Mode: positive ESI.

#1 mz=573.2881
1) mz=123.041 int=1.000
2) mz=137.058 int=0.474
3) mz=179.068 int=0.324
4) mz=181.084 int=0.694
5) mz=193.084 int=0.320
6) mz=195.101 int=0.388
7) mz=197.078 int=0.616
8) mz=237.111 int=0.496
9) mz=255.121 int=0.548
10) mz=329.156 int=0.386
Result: Candidate ion formulas, none certain: C26H46NaO12+ 0.13. It comes off at 661 s.

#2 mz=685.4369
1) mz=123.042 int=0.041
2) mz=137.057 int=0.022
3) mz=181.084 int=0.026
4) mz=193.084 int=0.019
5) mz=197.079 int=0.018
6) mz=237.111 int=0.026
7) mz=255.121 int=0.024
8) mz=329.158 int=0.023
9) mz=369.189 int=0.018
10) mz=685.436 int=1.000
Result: Composition C42H63NaO4P+; not identified further. This ion alone may not settle the call. It comes off at 659 s.

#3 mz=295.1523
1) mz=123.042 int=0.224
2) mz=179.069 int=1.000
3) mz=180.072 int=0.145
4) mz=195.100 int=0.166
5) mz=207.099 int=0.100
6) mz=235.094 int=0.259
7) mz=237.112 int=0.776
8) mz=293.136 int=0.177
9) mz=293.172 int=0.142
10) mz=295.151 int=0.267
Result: Best ion formula, uncertain: C14H24NaO5+. It comes off at 662 s.
Ranked candidates for C14H24O5 [M+Na]+: 1,2-bis[(4S)-2,2-dimethyl-1,3-dioxolan-4-yl]but-3-en-2-ol, C=CC(O)(CC1COC(C)(C)O1)C1COC(C)(C)O1 (0.16) | other (0.84)
Fragment ions: 207.099 C10H16NaO3+ | 235.094 C11H16NaO4+

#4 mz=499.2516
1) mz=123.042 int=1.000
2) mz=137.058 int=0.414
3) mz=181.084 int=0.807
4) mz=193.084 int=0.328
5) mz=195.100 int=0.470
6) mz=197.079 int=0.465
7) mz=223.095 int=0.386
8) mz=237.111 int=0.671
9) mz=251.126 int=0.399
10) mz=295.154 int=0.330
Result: Best ion formula, uncertain: C23H40NaO10+. A better scan would help confirm this. It comes off at 671 s.
Fragment ions: 223.095 C10H16NaO4+

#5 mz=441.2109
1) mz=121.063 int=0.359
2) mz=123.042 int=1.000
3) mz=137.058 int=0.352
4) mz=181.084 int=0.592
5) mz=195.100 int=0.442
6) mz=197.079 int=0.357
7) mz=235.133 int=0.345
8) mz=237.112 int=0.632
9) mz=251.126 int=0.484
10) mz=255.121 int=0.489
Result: Ion C20H34NaO9+, likely [M+Na]+ of C20H34O9; structure open. A better scan would help confirm this. It comes off at 689 s.

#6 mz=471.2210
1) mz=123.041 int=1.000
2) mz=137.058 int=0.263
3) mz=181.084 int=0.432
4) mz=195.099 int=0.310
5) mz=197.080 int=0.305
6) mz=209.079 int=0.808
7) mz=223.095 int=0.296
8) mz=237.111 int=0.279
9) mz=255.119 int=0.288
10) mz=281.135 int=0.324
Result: Candidate ion formulas, none certain: C21H36NaO10+ 0.09. It comes off at 677 s.

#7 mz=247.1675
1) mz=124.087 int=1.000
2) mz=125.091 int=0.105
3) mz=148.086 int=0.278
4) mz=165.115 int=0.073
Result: Best ion formula, uncertain: C12H19N6+. It comes off at 686 s.
Fragment ions: 124.087 C6H10N3+ | 148.086 C8H10N3+ | 165.115 C8H13N4+

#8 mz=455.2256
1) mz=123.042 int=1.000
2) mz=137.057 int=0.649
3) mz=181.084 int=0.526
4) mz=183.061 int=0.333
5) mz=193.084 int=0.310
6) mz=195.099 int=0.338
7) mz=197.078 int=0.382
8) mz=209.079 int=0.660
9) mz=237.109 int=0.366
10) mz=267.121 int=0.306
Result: Ion C21H36NaO9+, likely [M+Na]+ of C21H36O9; structure open. A better scan would help confirm this. It comes off at 666 s.

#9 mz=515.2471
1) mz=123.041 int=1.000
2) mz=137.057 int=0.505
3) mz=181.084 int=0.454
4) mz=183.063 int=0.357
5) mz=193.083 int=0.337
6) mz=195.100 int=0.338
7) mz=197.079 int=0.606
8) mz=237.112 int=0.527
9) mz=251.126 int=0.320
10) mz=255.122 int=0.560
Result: Best ion formula, uncertain: C21H35N6O9+. This spectrum alone may not be enough to confirm it. It comes off at 667 s.

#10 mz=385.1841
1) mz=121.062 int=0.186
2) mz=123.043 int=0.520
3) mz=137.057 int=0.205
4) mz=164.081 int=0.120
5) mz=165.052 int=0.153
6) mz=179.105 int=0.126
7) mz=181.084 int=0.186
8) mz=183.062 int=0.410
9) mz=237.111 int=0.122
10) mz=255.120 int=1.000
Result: Best ion formula, uncertain: C17H30NaO8+. It comes off at 662 s.
Fragment ions: 179.105 C9H16NaO2+

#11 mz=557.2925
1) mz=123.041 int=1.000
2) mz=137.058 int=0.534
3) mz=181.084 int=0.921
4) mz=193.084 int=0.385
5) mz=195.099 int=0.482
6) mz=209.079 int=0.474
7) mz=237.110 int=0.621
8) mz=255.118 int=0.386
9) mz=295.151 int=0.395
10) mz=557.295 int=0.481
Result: Candidate ion formulas, none certain: C26H46NaO11+ 0.13. It comes off at 684 s.

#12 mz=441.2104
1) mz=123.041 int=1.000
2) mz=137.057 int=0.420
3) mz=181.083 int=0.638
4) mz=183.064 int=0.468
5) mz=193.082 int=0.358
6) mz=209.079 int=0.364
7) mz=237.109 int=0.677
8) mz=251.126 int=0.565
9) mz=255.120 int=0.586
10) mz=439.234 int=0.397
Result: Ion C20H34NaO9+, likely [M+Na]+ of C20H34O9; structure open. A better scan would help confirm this. It comes off at 658 s.

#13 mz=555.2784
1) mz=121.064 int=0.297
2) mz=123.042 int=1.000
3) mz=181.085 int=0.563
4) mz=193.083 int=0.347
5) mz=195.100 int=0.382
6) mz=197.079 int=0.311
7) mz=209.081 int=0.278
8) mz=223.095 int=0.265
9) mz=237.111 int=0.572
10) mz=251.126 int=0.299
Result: Candidate ion formulas, none certain: C26H44NaO11+ 0.13. It comes off at 677 s.

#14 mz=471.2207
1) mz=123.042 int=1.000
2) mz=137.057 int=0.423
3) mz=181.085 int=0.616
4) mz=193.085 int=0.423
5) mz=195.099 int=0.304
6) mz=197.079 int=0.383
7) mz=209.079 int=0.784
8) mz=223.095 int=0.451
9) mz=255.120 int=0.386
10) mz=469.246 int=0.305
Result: Candidate ion formulas, none certain: C21H36NaO10+ 0.09. It comes off at 669 s.

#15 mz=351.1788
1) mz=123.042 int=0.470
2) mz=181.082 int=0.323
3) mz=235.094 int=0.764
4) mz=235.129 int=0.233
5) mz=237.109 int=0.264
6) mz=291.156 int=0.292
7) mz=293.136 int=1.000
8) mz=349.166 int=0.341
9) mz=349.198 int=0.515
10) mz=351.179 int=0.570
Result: Ion C17H28NaO6+, likely [M+Na]+ of C17H28O6; structure open. It comes off at 680 s.
Fragment ions: 235.094 C11H16NaO4+ | 291.156 C15H24NaO4+ | 293.136 C14H22NaO5+ | 351.179 C17H28NaO6+ (precursor)

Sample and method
Source: Ceratotherium simum simum
Instrument: maXis
Preparation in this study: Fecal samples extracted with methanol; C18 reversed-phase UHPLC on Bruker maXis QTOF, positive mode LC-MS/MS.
This injection: method: C18 UHPLC, Bruker maXis QTOF, positive mode; material: feces; extract: methanol
Project: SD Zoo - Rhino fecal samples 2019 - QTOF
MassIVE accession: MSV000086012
